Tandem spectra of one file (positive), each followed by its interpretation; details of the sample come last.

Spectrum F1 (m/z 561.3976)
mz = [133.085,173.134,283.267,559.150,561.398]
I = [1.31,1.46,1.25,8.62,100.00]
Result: Composition C28H58NaO9+; not identified further. This ion alone may not settle the call. It comes off at 7.4 min.

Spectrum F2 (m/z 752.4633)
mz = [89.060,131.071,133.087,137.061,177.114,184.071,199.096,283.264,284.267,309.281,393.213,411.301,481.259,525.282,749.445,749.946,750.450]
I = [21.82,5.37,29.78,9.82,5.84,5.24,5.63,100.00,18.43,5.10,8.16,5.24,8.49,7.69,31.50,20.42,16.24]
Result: Small ions: 133.087 C6H13O3+, 131.071 C6H11O3+, 89.060 C4H9O2+. Possible markers: 133.087 (polyethylene glycol unit), 89.060 (polyethylene glycol unit). Formula: undetermined. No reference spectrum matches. It comes off at 7.5 min.

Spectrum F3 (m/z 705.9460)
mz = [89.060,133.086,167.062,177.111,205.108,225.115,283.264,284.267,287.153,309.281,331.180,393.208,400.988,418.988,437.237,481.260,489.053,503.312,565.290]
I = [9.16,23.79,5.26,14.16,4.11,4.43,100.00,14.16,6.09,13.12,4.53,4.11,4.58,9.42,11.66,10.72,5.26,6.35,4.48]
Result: Small ions: 133.086 C6H13O3+, 89.060 C4H9O2+. Possible markers: 133.086 (polyethylene glycol unit). Formula: undetermined. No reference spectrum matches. It comes off at 7.5 min.

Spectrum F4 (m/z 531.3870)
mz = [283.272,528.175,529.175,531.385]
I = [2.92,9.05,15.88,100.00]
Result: Composition C27H56NaO8+; not identified further. This ion alone may not settle the call. It comes off at 7.7 min.

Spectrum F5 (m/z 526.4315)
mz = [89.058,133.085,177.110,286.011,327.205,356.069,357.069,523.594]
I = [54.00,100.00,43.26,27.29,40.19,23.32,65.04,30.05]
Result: Composition C27H60NO8+; not identified further. This scan alone may not settle the call. It comes off at 7.7 min.

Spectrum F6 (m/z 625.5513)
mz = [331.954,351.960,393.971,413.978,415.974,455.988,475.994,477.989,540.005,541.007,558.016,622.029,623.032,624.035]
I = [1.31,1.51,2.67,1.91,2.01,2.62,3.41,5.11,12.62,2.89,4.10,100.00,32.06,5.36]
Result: Composition C37H73N2O5+; not identified further. Some main peaks are unassigned, so the spectrum may be mixed. It comes off at 8.9 min.

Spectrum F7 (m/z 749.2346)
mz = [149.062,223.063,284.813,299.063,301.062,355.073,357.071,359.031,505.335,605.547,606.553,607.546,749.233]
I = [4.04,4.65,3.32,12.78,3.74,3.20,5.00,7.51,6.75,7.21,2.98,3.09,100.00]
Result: Likely siloxane background ion. This scan alone may not settle the call. It comes off at 9.5 min.

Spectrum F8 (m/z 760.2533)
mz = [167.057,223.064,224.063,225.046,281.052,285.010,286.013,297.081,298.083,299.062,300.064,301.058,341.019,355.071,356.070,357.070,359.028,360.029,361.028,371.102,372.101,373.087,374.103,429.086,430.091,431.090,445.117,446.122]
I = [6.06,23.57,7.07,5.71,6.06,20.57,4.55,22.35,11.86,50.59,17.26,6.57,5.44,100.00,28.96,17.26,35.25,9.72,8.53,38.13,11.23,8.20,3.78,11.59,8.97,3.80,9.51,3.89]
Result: Likely siloxane background ion. It comes off at 9.7 min.

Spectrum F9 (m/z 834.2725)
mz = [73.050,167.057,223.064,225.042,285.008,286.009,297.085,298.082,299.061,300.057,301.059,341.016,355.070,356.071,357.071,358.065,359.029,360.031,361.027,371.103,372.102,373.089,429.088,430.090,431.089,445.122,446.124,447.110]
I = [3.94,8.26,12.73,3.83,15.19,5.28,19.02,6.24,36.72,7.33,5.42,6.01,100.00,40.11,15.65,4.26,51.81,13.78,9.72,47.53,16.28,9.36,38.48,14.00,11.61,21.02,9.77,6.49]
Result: Likely siloxane background ion. It comes off at 10.1 min.

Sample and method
Source: Leptospira
MS platform: maXis
Study design: Three Leptospira strains were grown in two media, a minimal medium and a medium with vitamin B12, to compare their metabolite profiles. Blanks and standard mixes were run alongside the cultures.
Strain: Manilae
Medium: medium with vitamin B12
Method: C18 LC-MS/MS positive mode, maXis
Project: Leptospira-media-test
Keywords: Leptospira media
